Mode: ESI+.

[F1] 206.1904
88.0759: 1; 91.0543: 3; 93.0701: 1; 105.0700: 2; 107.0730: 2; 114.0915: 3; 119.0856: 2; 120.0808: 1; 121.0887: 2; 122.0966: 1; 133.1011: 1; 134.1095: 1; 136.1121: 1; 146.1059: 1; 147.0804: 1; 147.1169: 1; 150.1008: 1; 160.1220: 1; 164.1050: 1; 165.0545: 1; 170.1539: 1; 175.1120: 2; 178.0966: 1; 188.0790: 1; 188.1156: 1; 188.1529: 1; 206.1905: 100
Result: C14H24N+; most likely C14H23N as [M+H]+. No structure assigned. tR 7.8 min.
Fragment ions: 206.1905 precursor; 147.1169 C11H15+ loss of C3H9N; 136.1121 C9H14N+ loss of C5H10; 134.1095 C10H14+•; 133.1011 C10H13+ loss of C4H11N; 122.0966 C8H12N+ loss of C6H12; 121.0887 C8H11N+•; 120.0808 C8H10N+ loss of C6H14; 119.0856 C9H11+ loss of C5H13N; 107.0730 C7H9N+•; 105.0700 C8H9+ loss of C6H15N; 93.0701 C7H9+ loss of C7H15N; 91.0543 C7H7+ loss of C7H17N

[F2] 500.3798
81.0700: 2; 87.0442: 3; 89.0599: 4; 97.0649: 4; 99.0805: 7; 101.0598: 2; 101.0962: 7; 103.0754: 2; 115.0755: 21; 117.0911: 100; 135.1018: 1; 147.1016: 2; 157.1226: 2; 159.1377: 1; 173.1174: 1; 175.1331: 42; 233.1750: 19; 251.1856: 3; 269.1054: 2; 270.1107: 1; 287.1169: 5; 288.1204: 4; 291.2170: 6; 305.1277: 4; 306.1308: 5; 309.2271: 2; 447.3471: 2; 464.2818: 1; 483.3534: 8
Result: [M+NH4]+ of C24H50O9, probably PPG (8), CC(O)COC(C)COC(C)COC(C)COC(C)COC(C)COC(C)COC(C)CO. Likely class: Organooxygen compounds. tR 7.9 min.
Fragment ions: 483.3534 C24H51O9+ loss of NH3; 233.1750 C12H25O4+; 175.1331 C9H19O3+; 117.0911 C6H13O2+; 115.0755 C6H11O2+; 101.0962 C6H13O+; 99.0805 C6H11O+; 89.0599 C4H9O2+ (piece *COC(C)CO)
Chance of each structure for C24H50O9 [M+NH4]+: PPG (8), CC(O)COC(C)COC(C)COC(C)COC(C)COC(C)COC(C)COC(C)CO, p=0.76; OCCCOCCCOCCCOCCCOCCCOCCCOCCCOCCCO, p=0.05; CC(O)COC(C)COC(C)COC(C)COCC(C)OCC(C)OCC(C)OCC(C)O, p=0.04; none of these, p=0.15

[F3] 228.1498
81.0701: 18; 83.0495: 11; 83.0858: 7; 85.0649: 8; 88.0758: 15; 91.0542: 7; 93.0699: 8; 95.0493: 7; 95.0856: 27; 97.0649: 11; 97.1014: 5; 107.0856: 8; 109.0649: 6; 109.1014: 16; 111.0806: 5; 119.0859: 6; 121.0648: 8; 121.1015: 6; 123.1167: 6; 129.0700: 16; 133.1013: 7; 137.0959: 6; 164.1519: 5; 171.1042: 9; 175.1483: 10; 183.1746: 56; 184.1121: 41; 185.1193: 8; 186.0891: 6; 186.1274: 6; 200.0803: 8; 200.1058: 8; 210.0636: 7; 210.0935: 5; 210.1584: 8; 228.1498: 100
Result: Best ion formula, uncertain: C14H18N3+. tR 7.9 min.
Fragment ions: 228.1498 precursor; 186.1274 C13H16N+ loss of CH2N2; 185.1193 C13H15N+•; 184.1121 C13H14N+ loss of CH4N2; 171.1042 C12H13N+•; 133.1013 C10H13+ loss of C4H5N3; 129.0700 C10H9+ loss of C4H9N3; 123.1167 C9H15+ loss of C5H3N3; 121.1015 C9H13+ loss of C5H5N3; 119.0859 C9H11+ loss of C5H7N3; 109.1014 C8H13+ loss of C6H5N3; 107.0856 C8H11+ loss of C6H7N3; 97.1014 C7H13+ loss of C7H5N3; 95.0856 C7H11+ loss of C7H7N3; 93.0699 C7H9+ loss of C7H9N3; 91.0542 C7H7+ loss of C7H11N3; 83.0858 C6H11+ loss of C8H7N3; 81.0701 C6H9+ loss of C8H9N3

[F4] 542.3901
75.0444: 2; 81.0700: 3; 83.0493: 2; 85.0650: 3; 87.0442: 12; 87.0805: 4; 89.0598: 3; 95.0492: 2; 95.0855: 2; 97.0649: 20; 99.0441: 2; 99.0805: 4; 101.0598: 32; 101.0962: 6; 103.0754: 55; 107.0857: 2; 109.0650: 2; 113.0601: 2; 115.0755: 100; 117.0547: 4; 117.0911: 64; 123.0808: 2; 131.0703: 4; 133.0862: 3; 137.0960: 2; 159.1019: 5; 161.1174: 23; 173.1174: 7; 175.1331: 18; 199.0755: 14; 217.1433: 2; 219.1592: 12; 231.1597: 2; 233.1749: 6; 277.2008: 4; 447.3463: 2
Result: Best ion formula, uncertain: C26H56NO10+. tR 7.9 min.
Fragment ions: 277.2008 C14H29O5+; 233.1749 C12H25O4+; 219.1592 C11H23O4+; 199.0755 C13H11O2+; 175.1331 C9H19O3+; 173.1174 C9H17O3+; 161.1174 C8H17O3+; 159.1019 C8H15O3+; 117.0911 C6H13O2+; 117.0547 C5H9O3+; 115.0755 C6H11O2+; 103.0754 C5H11O2+; 101.0962 C6H13O+; 101.0598 C5H9O2+; 99.0805 C6H11O+; 97.0649 C6H9O+; 87.0805 C5H11O+; 87.0442 C4H7O2+

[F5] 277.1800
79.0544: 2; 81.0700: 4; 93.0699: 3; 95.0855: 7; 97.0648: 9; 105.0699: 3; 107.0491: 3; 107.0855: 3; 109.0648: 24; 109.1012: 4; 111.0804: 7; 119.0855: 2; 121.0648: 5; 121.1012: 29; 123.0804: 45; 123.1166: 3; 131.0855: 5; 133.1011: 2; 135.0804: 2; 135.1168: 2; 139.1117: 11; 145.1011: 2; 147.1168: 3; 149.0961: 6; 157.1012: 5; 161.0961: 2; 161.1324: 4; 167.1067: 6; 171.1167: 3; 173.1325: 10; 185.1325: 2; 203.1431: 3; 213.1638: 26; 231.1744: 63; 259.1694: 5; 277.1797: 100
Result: [M+H]+ of C17H24O3; best candidate, uncertain: 13-Keto-8(14)-Podocarpen-18-oic acid, CC1(C(=O)O)CCCC2(C)C3CCC(=O)C=C3CCC12. tR 8.0 min.
Fragment ions: 277.1797 precursor; 259.1694 C17H23O2+ loss of H2O; 231.1744 C16H23O+ loss of CH2O2; 213.1638 C16H21+ loss of CH2O2 + H2O; 203.1431 C14H19O+ loss of C3H6O2; 173.1325 C13H17+ loss of C4H8O3; 171.1167 C13H15+ loss of C4H10O3; 167.1067 C10H15O2+ loss of C7H10O; 161.1324 C12H17+ loss of C5H8O3; 157.1012 C12H13+ loss of C5H12O3; 149.0961 C10H13O+ loss of C7H12O2; 147.1168 C11H15+ loss of C6H10O3; 139.1117 C9H15O+ loss of C8H10O2; 131.0855 C10H11+ loss of C7H14O3; 123.1166 C9H15+ loss of C8H10O3; 123.0804 C8H11O+ loss of C9H14O2; 121.1012 C9H13+ loss of C8H12O3; 121.0648 C8H9O+ loss of C9H16O2; 111.0804 C7H11O+ loss of C10H14O2; 109.1012 C8H13+ loss of C9H12O3; 109.0648 C7H9O+ loss of C10H16O2; 107.0855 C8H11+ loss of C9H14O3; 107.0491 C7H7O+ loss of C10H18O2; 105.0699 C8H9+ loss of C9H16O3; 97.0648 C6H9O+ loss of C11H16O2; 95.0855 C7H11+ loss of C10H14O3; 93.0699 C7H9+ loss of C10H16O3; 81.0700 C6H9+ loss of C11H16O3
Chance of each structure for C17H24O3 [M+H]+: 13-Keto-8(14)-Podocarpen-18-oic acid, CC1(C(=O)O)CCCC2(C)C3CCC(=O)C=C3CCC12, p=0.61; CC1(C(=O)O)CCC2C(CCC3=CC(=O)CCC32C)C1, p=0.04; CC(C)=C1CC(C)(C(=O)O)C23CCCC12CC(=O)CC3, p=0.03; none of these, p=0.32

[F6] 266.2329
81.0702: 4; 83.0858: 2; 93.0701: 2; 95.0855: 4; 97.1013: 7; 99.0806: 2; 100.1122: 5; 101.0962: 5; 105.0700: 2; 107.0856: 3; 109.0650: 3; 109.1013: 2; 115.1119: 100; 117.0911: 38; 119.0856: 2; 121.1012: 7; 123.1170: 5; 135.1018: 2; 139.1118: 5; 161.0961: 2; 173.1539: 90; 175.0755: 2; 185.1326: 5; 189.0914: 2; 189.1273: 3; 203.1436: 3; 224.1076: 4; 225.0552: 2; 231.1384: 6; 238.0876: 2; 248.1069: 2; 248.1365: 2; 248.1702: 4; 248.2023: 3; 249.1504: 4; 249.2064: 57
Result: [M+NH4]+ of C13H28O4; best candidate, uncertain: Tri(propylene glycol) butyl ether, CCCCOCC(C)OCC(C)OCC(C)O. Likely class: Organooxygen compounds. tR 8.0 min.
Fragment ions: 249.2064 C13H29O4+ loss of NH3; 173.1539 C10H21O2+ loss of C3H11NO2; 139.1118 C9H15O+ loss of C4H17NO3; 123.1170 C9H15+ loss of C4H17NO4; 121.1012 C9H13+ loss of C4H19NO4; 117.0911 C6H13O2+ loss of C7H19NO2; 115.1119 C7H15O+ loss of C6H17NO3; 101.0962 C6H13O+ loss of C7H19NO3; 97.1013 C7H13+ loss of C6H19NO4; 81.0702 C6H9+ loss of C7H23NO4
Chance of each structure for C13H28O4 [M+NH4]+: Tri(propylene glycol) butyl ether, CCCCOCC(C)OCC(C)OCC(C)O, p=0.69; 3-[3-(3-butoxypropoxy)propoxy]propan-1-ol, CCCCOCCCOCCCOCCCO, p=0.08; none of these, p=0.23

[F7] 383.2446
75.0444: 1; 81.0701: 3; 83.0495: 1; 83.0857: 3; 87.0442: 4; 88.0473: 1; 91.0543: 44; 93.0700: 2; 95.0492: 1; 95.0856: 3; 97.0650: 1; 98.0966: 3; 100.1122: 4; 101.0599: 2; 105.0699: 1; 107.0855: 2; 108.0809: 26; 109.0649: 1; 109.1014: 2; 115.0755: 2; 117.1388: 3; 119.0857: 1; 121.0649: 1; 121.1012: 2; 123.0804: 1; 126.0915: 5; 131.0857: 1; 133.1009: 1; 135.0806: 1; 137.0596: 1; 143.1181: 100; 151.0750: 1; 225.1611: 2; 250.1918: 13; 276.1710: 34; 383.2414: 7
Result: [M+H]+ of C22H30N4O2, probably 1-benzyl-3-[6-(benzylcarbamoylamino)hexyl]urea, O=C(NCCCCCCNC(=O)NCc1ccccc1)NCc1ccccc1. Likely class: Benzene and substituted derivatives. tR 8.1 min.
Fragment ions: 383.2414 precursor; 276.1710 C15H22N3O2+ (piece *C(=O)NCCCCCCNC(=O)NCc1ccccc1); 250.1918 C14H24N3O+ (piece *NCCCCCCNC(=O)NCc1ccccc1); 143.1181 C7H15N2O+; 126.0915 C7H12NO+; 108.0809 C7H10N+ (piece *NCc1ccccc1); 91.0543 C7H7+ benzyl/tropylium; 87.0442 C4H7O2+
Chance of each structure for C22H30N4O2 [M+H]+: 1-benzyl-3-[6-(benzylcarbamoylamino)hexyl]urea, O=C(NCCCCCCNC(=O)NCc1ccccc1)NCc1ccccc1, p=0.74; none of these, p=0.26

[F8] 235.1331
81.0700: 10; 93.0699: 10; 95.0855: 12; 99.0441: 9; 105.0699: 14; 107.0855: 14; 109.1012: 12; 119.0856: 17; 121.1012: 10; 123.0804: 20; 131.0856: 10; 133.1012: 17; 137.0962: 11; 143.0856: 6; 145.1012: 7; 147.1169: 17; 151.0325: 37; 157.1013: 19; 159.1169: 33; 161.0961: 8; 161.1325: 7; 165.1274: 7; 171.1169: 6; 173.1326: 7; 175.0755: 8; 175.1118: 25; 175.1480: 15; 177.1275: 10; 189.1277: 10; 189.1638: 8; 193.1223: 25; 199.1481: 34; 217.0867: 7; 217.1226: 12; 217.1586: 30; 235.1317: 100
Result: Ion formula C14H19O3+; adduct and structure open. tR 8.1 min.
Fragment ions: 235.1317 precursor; 217.1226 C14H17O2+ loss of H2O; 193.1223 C12H17O2+ loss of C2H2O; 189.1277 C13H17O+ loss of CH2O2; 177.1275 C12H17O+ loss of C2H2O2; 175.1118 C12H15O+ loss of C2H4O2; 175.0755 C11H11O2+ loss of C3H8O; 173.1326 C13H17+ loss of CH2O3; 171.1169 C13H15+ loss of CH2O2 + H2O; 165.1274 C11H17O+ loss of C3H2O2; 161.1325 C12H17+ loss of C2H2O3; 161.0961 C11H13O+ loss of C3H6O2; 159.1169 C12H15+ loss of C2H4O3; 157.1013 C12H13+ loss of C2H6O3; 147.1169 C11H15+ loss of C3H4O3; 145.1012 C11H13+ loss of C3H6O3; 143.0856 C11H11+ loss of C3H8O3; 137.0962 C9H13O+ loss of C5H6O2; 133.1012 C10H13+ loss of C4H6O3; 131.0856 C10H11+ loss of C4H8O3; 123.0804 C8H11O+ loss of C6H8O2; 121.1012 C9H13+ loss of C5H6O3; 119.0856 C9H11+ loss of C5H8O3; 109.1012 C8H13+ loss of C6H6O3; 107.0855 C8H11+ loss of C6H8O3; 105.0699 C8H9+ loss of C6H10O3; 99.0441 C5H7O2+ loss of C9H12O; 95.0855 C7H11+ loss of C7H8O3; 93.0699 C7H9+ loss of C7H10O3; 81.0700 C6H9+ loss of C8H10O3

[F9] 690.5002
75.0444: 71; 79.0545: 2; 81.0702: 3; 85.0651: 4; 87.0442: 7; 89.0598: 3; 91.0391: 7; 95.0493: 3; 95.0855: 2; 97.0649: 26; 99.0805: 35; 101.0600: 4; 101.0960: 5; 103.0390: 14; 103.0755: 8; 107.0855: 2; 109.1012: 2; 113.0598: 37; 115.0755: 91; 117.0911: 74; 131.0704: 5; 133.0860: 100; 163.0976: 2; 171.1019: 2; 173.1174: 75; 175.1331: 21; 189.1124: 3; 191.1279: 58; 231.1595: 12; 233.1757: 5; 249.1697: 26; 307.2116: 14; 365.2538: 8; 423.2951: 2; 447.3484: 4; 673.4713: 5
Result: C33H72NO13+; most likely C33H68O13 as [M+NH4]+. No structure assigned. tR 8.1 min.
Fragment ions: 365.2538 C18H37O7+; 307.2116 C15H31O6+; 249.1697 C12H25O5+; 233.1757 C12H25O4+; 231.1595 C12H23O4+; 191.1279 C9H19O4+; 175.1331 C9H19O3+; 173.1174 C9H17O3+; 133.0860 C6H13O3+; 131.0704 C6H11O3+; 117.0911 C6H13O2+; 115.0755 C6H11O2+; 113.0598 C6H9O2+; 103.0755 C5H11O2+; 103.0390 C4H7O3+; 101.0960 C6H13O+; 99.0805 C6H11O+; 97.0649 C6H9O+; 91.0391 C3H7O3+; 87.0442 C4H7O2+; 75.0444 C3H7O2+

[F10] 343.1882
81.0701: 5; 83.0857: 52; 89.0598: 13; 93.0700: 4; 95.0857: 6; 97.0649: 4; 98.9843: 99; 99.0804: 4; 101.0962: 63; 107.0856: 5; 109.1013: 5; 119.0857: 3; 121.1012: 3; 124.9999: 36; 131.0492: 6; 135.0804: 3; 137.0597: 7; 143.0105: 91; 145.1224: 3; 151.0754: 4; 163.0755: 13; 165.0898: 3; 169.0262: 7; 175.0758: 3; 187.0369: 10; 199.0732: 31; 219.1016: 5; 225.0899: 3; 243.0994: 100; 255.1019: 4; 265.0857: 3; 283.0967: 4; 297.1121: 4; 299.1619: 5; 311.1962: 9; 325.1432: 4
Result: [M+H]+ of C14H31O7P; best candidate, uncertain: bis(2-butoxyethyl) 2-hydroxyethyl phosphate, CCCCOCCOP(=O)(OCCO)OCCOCCCC. Likely class: Organic phosphoric acids and derivatives. tR 8.2 min.
Fragment ions: 299.1619 C12H28O6P+ loss of C2H4O; 243.0994 C8H20O6P+ loss of C6H12O; 199.0732 C6H16O5P+ loss of C8H16O2; 187.0369 C4H12O6P+ loss of C10H20O; 169.0262 C4H10O5P+ loss of C10H22O2; 163.0755 C10H11O2+ loss of C4H21O5P; 143.0105 C2H8O5P+; 137.0597 C8H9O2+; 131.0492 C9H7O+; 124.9999 C2H6O4P+; 109.1013 C8H13+; 107.0856 C8H11+; 101.0962 C6H13O+; 98.9843 H4O4P+; 97.0649 C6H9O+; 95.0857 C7H11+; 93.0700 C7H9+; 89.0598 C4H9O2+; 83.0857 C6H11+; 81.0701 C6H9+
Chance of each structure for C14H31O7P [M+H]+: bis(2-butoxyethyl) 2-hydroxyethyl phosphate, CCCCOCCOP(=O)(OCCO)OCCOCCCC, p=0.62; CCCCOCCOCCOP(=O)(O)OCCOCCCC (in silico), p=0.05; none of these, p=0.33

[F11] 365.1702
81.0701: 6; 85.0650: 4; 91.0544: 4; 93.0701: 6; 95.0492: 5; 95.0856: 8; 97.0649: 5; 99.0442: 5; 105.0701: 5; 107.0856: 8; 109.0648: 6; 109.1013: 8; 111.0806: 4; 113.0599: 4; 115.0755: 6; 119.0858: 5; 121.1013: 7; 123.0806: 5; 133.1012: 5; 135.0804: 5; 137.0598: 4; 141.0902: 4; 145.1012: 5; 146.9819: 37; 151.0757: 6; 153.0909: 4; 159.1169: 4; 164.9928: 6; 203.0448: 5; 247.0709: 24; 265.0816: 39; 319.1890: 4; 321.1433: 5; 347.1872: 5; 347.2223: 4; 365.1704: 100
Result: C14H31NaO7P+; most likely C14H31O7P as [M+Na]+. No structure assigned. A better scan would help confirm this. tR 8.2 min.
Fragment ions: 365.1704 precursor; 321.1433 C12H27NaO6P+ loss of C2H4O; 265.0816 C8H19NaO6P+ loss of C6H12O; 247.0709 C8H17NaO5P+ loss of C6H14O2; 203.0448 C6H13NaO4P+ loss of C8H18O3; 164.9928 C2H7NaO5P+; 159.1169 C12H15+; 153.0909 C9H13O2+; 151.0757 C9H11O2+; 146.9819 C2H5NaO4P+; 145.1012 C11H13+; 141.0902 C8H13O2+; 137.0598 C8H9O2+; 135.0804 C9H11O+; 133.1012 C10H13+; 123.0806 C8H11O+; 121.1013 C9H13+; 119.0858 C9H11+; 115.0755 C6H11O2+; 113.0599 C6H9O2+; 111.0806 C7H11O+; 109.1013 C8H13+; 109.0648 C7H9O+; 107.0856 C8H11+; 105.0701 C8H9+; 99.0442 C5H7O2+; 97.0649 C6H9O+; 95.0856 C7H11+; 95.0492 C6H7O+; 93.0701 C7H9+; 91.0544 C7H7+; 85.0650 C5H9O+; 81.0701 C6H9+
Chance of each structure for C14H31O7P [M+Na]+: bis(2-butoxyethyl) 2-hydroxyethyl phosphate, CCCCOCCOP(=O)(OCCO)OCCOCCCC, p=0.15; none of these, p=0.85

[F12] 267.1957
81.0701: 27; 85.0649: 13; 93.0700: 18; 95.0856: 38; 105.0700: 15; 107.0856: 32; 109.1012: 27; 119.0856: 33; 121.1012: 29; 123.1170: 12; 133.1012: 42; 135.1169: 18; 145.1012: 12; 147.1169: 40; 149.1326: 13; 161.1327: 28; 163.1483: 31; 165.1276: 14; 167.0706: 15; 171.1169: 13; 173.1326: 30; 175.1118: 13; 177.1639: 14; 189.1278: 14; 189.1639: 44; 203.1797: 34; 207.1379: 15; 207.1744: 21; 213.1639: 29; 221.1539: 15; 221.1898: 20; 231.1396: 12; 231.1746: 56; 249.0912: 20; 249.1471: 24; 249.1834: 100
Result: Losses from the precursor: 2 H2O to 231.1746, 3 H2O to 213.1639, C2H4O2 to 207.1744, CH2O2 + H2O to 203.1797. Low-mass fragments fit 167.0706 C9H11O3+, 165.1276 C11H17O+, 163.1483 C12H19+, 161.1327 C12H17+, 149.1326 C11H17+, 147.1169 C11H15+, 135.1169 C10H15+, 133.1012 C10H13+, 123.1170 C9H15+, 121.1012 C9H13+, 119.0856 C9H11+, 109.1012 C8H13+, 107.0856 C8H11+, 105.0700 C8H9+, 95.0856 C7H11+, 93.0700 C7H9+, 85.0649 C5H9O+, 81.0701 C6H9+. tR 8.2 min.

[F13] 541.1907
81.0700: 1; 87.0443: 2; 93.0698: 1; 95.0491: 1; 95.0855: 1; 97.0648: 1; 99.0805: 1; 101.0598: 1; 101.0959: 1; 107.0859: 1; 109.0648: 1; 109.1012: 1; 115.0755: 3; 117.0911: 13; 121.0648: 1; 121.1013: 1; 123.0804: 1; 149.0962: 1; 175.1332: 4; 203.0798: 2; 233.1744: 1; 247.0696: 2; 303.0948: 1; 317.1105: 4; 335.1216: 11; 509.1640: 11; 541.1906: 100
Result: Losses from the precursor: CH4O to 509.1640. Low-mass fragments fit 117.0911 C6H13O2+, 115.0755 C6H11O2+, 109.1012 C8H13+, 109.0648 C7H9O+, 107.0859 C8H11+, 101.0959 C6H13O+, 99.0805 C6H11O+, 97.0648 C6H9O+, 95.0491 C6H7O+, 87.0443 C4H7O2+, 81.0700 C6H9+. tR 8.2 min.

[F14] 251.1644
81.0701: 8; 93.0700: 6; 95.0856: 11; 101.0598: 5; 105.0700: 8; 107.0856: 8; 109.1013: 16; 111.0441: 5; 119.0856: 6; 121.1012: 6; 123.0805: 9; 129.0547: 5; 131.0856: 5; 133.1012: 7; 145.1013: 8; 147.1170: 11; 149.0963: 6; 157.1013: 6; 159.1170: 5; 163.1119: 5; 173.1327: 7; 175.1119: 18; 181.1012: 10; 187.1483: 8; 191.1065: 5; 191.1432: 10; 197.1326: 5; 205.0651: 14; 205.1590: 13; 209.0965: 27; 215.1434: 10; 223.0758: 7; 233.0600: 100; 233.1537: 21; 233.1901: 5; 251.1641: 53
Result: Ion formula C15H23O3+; adduct and structure open. tR 8.3 min.

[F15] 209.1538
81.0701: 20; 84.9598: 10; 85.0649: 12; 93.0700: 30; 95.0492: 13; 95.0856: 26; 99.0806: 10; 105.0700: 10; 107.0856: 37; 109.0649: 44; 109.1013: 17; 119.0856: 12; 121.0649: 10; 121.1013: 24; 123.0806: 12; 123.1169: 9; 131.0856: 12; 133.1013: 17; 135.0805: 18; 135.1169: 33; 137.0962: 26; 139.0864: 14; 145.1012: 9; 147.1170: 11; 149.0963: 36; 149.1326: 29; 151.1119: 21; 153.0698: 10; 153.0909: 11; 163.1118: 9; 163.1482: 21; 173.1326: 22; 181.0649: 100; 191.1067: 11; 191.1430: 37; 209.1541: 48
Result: Ion formula C13H21O2+; adduct and structure open. tR 8.3 min.
Fragment ions: 209.1541 precursor; 191.1430 C13H19O+ loss of H2O; 173.1326 C13H17+ loss of 2 H2O; 163.1482 C12H19+ loss of CH2O2; 163.1118 C11H15O+ loss of C2H6O; 153.0909 C9H13O2+ loss of C4H8; 151.1119 C10H15O+ loss of C3H6O; 149.1326 C11H17+ loss of C2H4O2; 149.0963 C10H13O+ loss of C3H8O; 147.1170 C11H15+ loss of C2H6O2; 145.1012 C11H13+ loss of C2H8O2; 137.0962 C9H13O+ loss of C4H8O; 135.1169 C10H15+ loss of C3H6O2; 135.0805 C9H11O+ loss of C4H10O; 133.1013 C10H13+ loss of C3H8O2; 131.0856 C10H11+ loss of C3H10O2; 123.1169 C9H15+ loss of C4H6O2; 123.0806 C8H11O+ loss of C5H10O; 121.1013 C9H13+ loss of C4H8O2; 121.0649 C8H9O+ loss of C5H12O; 119.0856 C9H11+ loss of C4H10O2; 109.1013 C8H13+ loss of C5H8O2; 109.0649 C7H9O+ loss of C6H12O; 107.0856 C8H11+ loss of C5H10O2; 105.0700 C8H9+ loss of C5H12O2; 99.0806 C6H11O+ loss of C7H10O; 95.0856 C7H11+ loss of C6H10O2; 95.0492 C6H7O+ loss of C7H14O; 93.0700 C7H9+ loss of C6H12O2; 85.0649 C5H9O+ loss of C8H12O; 81.0701 C6H9+ loss of C7H12O2

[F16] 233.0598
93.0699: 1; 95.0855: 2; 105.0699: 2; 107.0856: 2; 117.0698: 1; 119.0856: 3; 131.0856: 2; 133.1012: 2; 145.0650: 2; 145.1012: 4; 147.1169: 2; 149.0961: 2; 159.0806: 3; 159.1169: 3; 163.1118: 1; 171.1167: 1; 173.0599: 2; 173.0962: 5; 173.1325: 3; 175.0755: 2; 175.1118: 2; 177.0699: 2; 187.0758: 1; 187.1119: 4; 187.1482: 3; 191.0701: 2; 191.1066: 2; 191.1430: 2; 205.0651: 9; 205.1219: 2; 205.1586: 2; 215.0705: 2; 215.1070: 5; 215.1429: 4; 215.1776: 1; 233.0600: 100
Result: Losses from the precursor: CO to 205.0651. Low-mass fragments fit 95.0855 C7H11+, 93.0699 C7H9+. tR 8.3 min.

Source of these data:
Source given for the study: environmental samples
Mass spectrometer: Q Exactive
Sample metadata: material: aerosol filter extract
Title: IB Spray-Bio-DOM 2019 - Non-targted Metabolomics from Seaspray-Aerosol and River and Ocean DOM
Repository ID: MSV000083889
